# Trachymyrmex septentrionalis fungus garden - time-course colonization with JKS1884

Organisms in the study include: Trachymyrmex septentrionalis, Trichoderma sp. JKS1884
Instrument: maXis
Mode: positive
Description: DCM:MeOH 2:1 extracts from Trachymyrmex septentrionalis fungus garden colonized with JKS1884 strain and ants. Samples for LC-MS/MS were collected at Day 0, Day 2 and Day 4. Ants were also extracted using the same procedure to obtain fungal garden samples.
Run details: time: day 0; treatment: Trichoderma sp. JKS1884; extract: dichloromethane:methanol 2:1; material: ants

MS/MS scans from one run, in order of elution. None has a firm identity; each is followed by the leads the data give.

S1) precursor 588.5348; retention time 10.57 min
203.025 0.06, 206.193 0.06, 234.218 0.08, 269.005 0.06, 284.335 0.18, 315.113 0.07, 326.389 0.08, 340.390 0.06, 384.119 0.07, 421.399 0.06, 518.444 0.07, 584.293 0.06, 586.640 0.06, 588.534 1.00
Best ion formula, uncertain: C38H70NO3+.

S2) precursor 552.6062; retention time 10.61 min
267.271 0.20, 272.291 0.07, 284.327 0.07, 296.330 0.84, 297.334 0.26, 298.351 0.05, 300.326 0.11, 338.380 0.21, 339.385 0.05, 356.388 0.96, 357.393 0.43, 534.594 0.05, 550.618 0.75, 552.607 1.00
Best ion formula, uncertain: C37H78NO+.

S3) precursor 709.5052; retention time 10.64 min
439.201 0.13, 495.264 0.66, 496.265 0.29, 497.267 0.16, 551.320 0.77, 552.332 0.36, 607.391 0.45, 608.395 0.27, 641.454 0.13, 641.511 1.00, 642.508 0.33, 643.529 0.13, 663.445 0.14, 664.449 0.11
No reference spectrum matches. No confident formula. Precursor loses C2H7N to 664.449.

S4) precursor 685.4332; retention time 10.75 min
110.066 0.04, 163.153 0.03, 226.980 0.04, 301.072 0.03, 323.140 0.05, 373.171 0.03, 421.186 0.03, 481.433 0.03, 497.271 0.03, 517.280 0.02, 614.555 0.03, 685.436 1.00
Reads as siloxane background ion. A better scan would help confirm this.

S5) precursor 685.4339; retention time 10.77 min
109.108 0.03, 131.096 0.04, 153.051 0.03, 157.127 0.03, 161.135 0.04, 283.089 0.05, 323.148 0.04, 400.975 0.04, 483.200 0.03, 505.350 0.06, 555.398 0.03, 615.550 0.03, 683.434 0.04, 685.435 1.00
Reads as siloxane background ion. A better scan would help confirm this.

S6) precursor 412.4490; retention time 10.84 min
282.315 0.09, 284.331 0.17 "C19H42N+", 285.337 0.06, 300.324 0.17, 301.343 0.04, 338.376 0.11, 356.389 1.00 "C23H50NO+", 357.393 0.15, 394.441 0.21 "C27H56N+", 395.450 0.05, 410.438 0.09, 410.475 0.10, 412.446 0.08
Best ion formula, uncertain: C27H58NO+. A better scan would help confirm this.

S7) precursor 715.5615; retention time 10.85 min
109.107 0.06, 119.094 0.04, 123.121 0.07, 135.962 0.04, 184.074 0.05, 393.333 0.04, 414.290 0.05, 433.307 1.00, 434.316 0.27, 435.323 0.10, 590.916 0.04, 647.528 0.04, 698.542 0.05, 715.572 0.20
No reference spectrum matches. Formula candidates: C43H75N2O6+, score 0.13.

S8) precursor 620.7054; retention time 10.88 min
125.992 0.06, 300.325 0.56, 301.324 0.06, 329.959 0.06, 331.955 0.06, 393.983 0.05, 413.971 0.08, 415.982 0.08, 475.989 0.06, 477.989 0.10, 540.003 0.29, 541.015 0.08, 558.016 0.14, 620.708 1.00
Reads as inorganic or metal-containing ion. A better scan would help confirm this.
